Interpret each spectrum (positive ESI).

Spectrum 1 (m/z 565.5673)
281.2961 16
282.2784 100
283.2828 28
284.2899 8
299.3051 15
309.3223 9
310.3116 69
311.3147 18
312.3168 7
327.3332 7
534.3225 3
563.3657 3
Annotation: Best ion formula, uncertain: C36H73N2O2+. This spectrum alone may not be enough to confirm it. Retention 8.5 min.
Possible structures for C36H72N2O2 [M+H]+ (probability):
- N-[2-(hexadecanoylamino)ethyl]octadecanamide, CCCCCCCCCCCCCCCCCC(=O)NCCNC(=O)CCCCCCCCCCCCCCC, p=0.10
- CCCCCCCCCCCCCCCC(=O)NCCN(CC)C(=O)CCCCCCCCCCCCCCC (in silico), p=0.04
- not listed, p=0.86

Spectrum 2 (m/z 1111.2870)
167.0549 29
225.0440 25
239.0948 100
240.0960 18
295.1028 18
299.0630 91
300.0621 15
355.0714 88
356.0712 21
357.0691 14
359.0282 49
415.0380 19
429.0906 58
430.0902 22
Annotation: Reads as siloxane background ion. Retention 8.5 min.

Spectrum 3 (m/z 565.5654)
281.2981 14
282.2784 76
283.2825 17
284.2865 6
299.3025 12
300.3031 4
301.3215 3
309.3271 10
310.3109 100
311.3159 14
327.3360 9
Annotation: Likely N-[2-(hexadecanoylamino)ethyl]octadecanamide, CCCCCCCCCCCCCCCCCC(=O)NCCNC(=O)CCCCCCCCCCCCCCC or a close isomer (C36H72N2O2, [M+H]+). Retention 9.0 min.
Possible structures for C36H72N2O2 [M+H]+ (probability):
- N-[2-(hexadecanoylamino)ethyl]octadecanamide, CCCCCCCCCCCCCCCCCC(=O)NCCNC(=O)CCCCCCCCCCCCCCC, p=0.72
- not listed, p=0.28

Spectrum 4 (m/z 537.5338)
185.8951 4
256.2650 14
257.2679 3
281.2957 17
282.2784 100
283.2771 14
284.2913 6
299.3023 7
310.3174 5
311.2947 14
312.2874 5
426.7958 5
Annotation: Ion C34H69N2O2+, likely [M+H]+ of C34H68N2O2; structure open. Retention 9.2 min.
Possible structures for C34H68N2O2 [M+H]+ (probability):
- N-[2-(hexadecanoylamino)ethyl]hexadecanamide, CCCCCCCCCCCCCCCC(=O)NCCNC(=O)CCCCCCCCCCCCCCC, p=0.31
- 2-hexyl-N-[2-(2-hexyldecanoylamino)ethyl]decanamide, CCCCCCCCC(CCCCCC)C(=O)NCCNC(=O)C(CCCCCC)CCCCCCCC, p=0.05
- not listed, p=0.64

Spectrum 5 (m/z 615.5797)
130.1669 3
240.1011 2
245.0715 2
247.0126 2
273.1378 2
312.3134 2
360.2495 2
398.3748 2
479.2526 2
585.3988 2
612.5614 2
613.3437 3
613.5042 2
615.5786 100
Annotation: Composition C38H76N2NaO2+; not identified further. This ion alone may not settle the call. Retention 9.4 min.

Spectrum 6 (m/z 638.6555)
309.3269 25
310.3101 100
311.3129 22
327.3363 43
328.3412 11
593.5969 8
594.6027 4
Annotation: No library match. Candidate ion formulas, none certain: C40H84N3O2+ 0.26. Retention 9.5 min.

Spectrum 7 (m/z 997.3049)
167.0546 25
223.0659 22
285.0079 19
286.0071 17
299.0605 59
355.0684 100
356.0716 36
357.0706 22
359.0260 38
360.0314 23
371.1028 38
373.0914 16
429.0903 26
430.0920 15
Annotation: Reads as siloxane background ion. Retention 9.6 min.

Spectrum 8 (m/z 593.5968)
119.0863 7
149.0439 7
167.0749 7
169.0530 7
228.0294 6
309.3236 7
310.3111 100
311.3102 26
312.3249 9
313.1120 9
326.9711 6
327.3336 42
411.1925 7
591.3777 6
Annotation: Best ion formula, uncertain: C38H77N2O2+. This spectrum alone may not be enough to confirm it. Retention 10.1 min.
Possible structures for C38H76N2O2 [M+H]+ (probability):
- CCCCCCCCCCCCCCCCCC(=O)NCCNC(=O)CCCCCCCCCCCCCCCCC, p=0.36
- not listed, p=0.64

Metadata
Instrument: maXis
Study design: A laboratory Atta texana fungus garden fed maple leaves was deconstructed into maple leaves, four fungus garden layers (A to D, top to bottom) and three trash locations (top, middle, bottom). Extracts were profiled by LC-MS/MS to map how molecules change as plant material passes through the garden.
Sample: material: standard mix: sulfamethazine, sulfamethizole, sulfachloropyridazine, sulfadimethoxine, amitriptyline, coumarin; run type: standard; method: C18 reversed phase LC, maXis Q-TOF, ESI positive; extract: methanol (100%)
Dataset: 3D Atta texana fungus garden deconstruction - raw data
Tags: Atta texana, Fungus-growing Atta texana
